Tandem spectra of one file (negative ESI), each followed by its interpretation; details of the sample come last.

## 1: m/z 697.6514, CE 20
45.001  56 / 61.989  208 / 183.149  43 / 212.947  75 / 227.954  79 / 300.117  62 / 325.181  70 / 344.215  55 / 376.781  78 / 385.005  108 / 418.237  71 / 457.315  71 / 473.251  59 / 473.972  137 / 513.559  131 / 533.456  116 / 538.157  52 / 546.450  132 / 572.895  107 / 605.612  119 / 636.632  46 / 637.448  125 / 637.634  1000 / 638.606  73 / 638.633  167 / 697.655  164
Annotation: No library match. Tentative formulas, best first: C47H85O3- (31% of fragment height); C42H85N2O5- (42% of fragment height). Neutral losses: C2H4O2 to 637.634. RT = 749 s

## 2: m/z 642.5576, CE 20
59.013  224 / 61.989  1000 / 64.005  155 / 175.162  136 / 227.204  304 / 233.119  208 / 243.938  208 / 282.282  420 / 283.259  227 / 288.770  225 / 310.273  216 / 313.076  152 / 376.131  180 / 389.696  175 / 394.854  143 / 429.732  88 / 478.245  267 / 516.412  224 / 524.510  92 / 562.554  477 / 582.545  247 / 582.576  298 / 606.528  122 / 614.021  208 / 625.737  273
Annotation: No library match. Tentative formulas, best first: C39H77ClNO3- (58% of fragment height); C40H72N3O3- (63% of fragment height). Low-mass fragments fit 59.013 C2H3O2-. RT = 725 s

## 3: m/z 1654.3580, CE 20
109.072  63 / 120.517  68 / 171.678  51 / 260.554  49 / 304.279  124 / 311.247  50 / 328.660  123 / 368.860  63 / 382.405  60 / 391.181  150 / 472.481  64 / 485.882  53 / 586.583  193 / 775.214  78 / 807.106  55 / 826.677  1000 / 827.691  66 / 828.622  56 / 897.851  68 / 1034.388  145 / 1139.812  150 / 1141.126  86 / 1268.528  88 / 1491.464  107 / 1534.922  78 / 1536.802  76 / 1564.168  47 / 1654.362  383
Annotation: Ion formula probably C96H185N2O18-. Another ion of the same compound would help confirm this. Much of the strong signal is not assigned to this ion. RT = 728 s

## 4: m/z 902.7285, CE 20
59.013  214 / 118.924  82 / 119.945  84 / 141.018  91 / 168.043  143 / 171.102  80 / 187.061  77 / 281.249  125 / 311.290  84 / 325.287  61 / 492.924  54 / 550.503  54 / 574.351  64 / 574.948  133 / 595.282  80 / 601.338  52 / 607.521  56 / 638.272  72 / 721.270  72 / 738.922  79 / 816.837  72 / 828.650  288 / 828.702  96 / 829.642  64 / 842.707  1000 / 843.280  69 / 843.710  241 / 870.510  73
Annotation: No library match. No confident formula. Neutral losses: C2H4O2 to 842.707. Low-mass fragments fit 59.013 C2H3O2-. RT = 742 s

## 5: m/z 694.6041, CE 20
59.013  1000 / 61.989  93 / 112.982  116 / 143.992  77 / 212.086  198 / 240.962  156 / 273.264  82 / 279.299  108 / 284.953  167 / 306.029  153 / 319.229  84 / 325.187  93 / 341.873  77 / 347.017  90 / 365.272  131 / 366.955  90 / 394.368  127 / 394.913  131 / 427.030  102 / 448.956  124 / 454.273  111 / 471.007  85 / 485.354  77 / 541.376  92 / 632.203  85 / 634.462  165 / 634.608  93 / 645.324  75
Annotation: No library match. Tentative formulas, best first: C42H80NO6- (46% of fragment height). Low-mass fragments fit 59.013 C2H3O2-. The spectrum may be mixed. RT = 766 s

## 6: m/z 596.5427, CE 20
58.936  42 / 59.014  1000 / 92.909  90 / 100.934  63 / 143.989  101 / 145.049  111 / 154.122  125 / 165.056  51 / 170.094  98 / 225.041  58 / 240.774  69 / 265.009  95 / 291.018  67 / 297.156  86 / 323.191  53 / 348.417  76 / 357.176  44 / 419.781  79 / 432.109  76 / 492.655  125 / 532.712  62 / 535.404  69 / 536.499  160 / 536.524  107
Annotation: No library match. No confident formula. Neutral losses: C2H4O2 to 536.524. Low-mass fragments fit 59.014 C2H3O2-. RT = 731 s

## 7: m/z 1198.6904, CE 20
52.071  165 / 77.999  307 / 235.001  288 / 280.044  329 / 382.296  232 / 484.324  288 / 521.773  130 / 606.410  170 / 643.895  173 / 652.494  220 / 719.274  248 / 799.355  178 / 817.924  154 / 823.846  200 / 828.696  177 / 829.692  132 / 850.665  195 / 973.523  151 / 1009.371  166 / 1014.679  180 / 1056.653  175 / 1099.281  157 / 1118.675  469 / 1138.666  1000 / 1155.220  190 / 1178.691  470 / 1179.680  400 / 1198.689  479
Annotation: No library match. No confident formula. Neutral losses: HF to 1178.691, C2H4O2 to 1138.666. RT = 735 s

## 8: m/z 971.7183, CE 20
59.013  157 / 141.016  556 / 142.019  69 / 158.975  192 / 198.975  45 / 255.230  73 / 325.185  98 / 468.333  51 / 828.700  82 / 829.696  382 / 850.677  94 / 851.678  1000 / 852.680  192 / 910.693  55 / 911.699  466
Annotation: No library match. No confident formula. Neutral losses: C2H4O2 to 911.699. Low-mass fragments fit 59.013 C2H3O2-. RT = 733 s

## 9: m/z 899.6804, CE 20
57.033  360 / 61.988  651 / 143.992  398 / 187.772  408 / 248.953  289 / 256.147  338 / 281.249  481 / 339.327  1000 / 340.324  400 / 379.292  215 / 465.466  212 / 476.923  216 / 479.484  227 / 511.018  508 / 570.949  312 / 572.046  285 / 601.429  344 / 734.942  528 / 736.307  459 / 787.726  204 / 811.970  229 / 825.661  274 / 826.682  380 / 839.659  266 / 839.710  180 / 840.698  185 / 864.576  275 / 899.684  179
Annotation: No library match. No confident formula. Neutral losses: C2H4O2 to 839.659. Low-mass fragments fit 57.033 C3H5O-. RT = 740 s

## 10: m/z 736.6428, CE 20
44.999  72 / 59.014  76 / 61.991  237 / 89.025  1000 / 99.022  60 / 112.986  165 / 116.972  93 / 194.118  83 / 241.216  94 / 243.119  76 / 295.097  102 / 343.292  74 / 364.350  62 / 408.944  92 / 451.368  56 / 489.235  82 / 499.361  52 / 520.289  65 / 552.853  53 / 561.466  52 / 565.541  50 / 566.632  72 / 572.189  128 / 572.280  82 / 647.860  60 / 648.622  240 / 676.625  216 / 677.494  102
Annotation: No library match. No confident formula. Neutral losses: C2H4O2 to 676.625. Low-mass fragments fit 59.014 C2H3O2-. RT = 733 s

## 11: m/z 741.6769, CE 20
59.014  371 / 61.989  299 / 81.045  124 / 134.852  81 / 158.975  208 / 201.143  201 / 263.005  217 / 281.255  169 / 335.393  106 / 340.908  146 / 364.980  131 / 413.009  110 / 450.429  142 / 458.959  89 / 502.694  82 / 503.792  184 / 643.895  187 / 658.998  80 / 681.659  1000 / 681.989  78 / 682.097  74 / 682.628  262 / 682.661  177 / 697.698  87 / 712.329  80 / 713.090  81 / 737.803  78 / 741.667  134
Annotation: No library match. No confident formula. Neutral losses: C2H4O2 to 681.659. Low-mass fragments fit 59.014 C2H3O2-. RT = 751 s

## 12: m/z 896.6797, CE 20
84.932  62 / 119.034  138 "C4H7O4-" / 139.003  109 / 184.070  127 / 200.183  51 / 213.181  55 / 309.264  53 / 311.290  88 / 323.060  107 / 339.196  141 / 342.237  51 / 350.723  56 / 386.042  71 / 403.258  81 / 464.776  127 / 642.717  42 / 660.664  55 / 776.550  143 / 805.094  41 / 814.042  51 / 814.547  413 / 814.681  666 / 815.679  51 / 836.656  1000 "C47H91NNaO9- loss of C2H4O2" / 837.653  86 "C49H89O10- loss of H6NNaO" / 849.457  109 / 885.194  145 / 896.689  53 "C49H95NNaO11- (precursor)"
Annotation: Ion formula probably C49H95NNaO11-. Another ion of the same compound would help confirm this. RT = 727 s

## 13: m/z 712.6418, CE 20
59.011  42 / 61.988  514 / 125.937  63 / 224.223  48 / 338.282  100 / 377.925  40 / 407.259  49 / 408.386  120 "C26H50NO2-" / 448.950  73 / 466.539  114 "C32H68N-" / 493.226  69 / 549.492  43 / 569.436  83 / 570.461  49 / 572.172  124 / 622.603  73 / 632.596  75 "C41H78NO3- loss of C2H8O3" / 650.619  86 / 652.623  1000 "C41H82NO4- loss of C2H4O2" / 653.018  51 / 653.622  115 / 653.720  70 / 689.806  75 / 705.058  59
Annotation: Ion formula probably C43H86NO6-. RT = 736 s

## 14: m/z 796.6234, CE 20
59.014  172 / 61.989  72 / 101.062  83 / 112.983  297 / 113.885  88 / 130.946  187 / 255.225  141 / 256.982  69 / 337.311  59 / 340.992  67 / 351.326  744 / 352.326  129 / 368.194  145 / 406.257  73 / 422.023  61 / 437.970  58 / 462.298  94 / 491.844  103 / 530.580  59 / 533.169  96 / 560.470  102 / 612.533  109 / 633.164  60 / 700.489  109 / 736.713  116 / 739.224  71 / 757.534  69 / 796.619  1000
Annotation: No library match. No confident formula. Low-mass fragments fit 101.062 C5H9O2-, 59.014 C2H3O2-. RT = 735 s

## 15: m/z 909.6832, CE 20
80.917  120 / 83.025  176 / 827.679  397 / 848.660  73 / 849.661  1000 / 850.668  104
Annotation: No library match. No confident formula. Neutral losses: C2H4O2 to 849.661. Low-mass fragments fit 83.025 C3H3N2O-. RT = 726 s

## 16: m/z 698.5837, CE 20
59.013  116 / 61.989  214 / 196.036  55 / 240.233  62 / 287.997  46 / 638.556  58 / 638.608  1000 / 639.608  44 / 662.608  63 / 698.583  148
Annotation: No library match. No confident formula. Low-mass fragments fit 59.013 C2H3O2-. RT = 725 s

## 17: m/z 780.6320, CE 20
52.034  46 / 59.012  82 "C2H3O2-" / 61.988  1000 / 68.996  166 "CF3-" / 82.955  63 / 83.049  130 "C5H7O-" / 100.931  186 / 112.984  920 "C2F3O2-" / 115.038  85 / 127.040  198 / 130.943  399 / 130.993  56 "C5HF2O2-" / 164.859  99 / 227.199  65 "C14H27O2-" / 255.230  57 "C16H31O2-" / 283.266  41 "C18H35O2-" / 308.085  43 / 450.238  41 / 457.308  64 / 485.361  54 "C25H51F2O6-" / 499.598  55 / 534.896  52 / 546.631  50 / 630.265  56 / 682.914  90 / 716.932  65 / 720.591  126 "C41H80F2NO6- loss of C3H5F" / 721.719  43
Annotation: Ion formula probably C44H85F3NO6-. Another ion of the same compound would help confirm this. RT = 740 s

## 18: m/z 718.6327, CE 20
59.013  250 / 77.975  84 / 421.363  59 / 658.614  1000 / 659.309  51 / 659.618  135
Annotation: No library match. No confident formula. Neutral losses: C2H4O2 to 658.614. Low-mass fragments fit 59.013 C2H3O2-. RT = 727 s

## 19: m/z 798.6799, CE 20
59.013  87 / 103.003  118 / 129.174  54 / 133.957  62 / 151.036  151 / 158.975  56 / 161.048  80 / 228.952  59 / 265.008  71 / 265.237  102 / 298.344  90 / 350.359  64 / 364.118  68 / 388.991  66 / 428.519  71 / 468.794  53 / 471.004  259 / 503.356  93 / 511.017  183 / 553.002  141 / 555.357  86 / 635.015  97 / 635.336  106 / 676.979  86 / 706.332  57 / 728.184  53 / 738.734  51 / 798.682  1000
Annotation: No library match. No confident formula. Low-mass fragments fit 103.003 C3H3O4-, 59.013 C2H3O2-. RT = 730 s

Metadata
Organism listed for the study: Mesocricetus auratus
MS platform: Agilent 6545 QTOF
Preparation in this study: Right brain hemisphere snap-frozen, lipids extracted at CEMBIO; reversed-phase UHPLC (Poroshell 120 EC-C18) with Agilent 6545 QTOF-MS, positive and negative ESI, iterative MS/MS.
This injection: chromatography: Reversed phase; Agilent InfinityLab Poroshell 120 EC-C18 (100 x 3mm,2.7um); material: Brain
Title: Advanced Lipidomics Using UHPLC-ESI-QTOF-MS/MS Reveals Novel Lipids in Hibernating Syrian Hamsters
Repository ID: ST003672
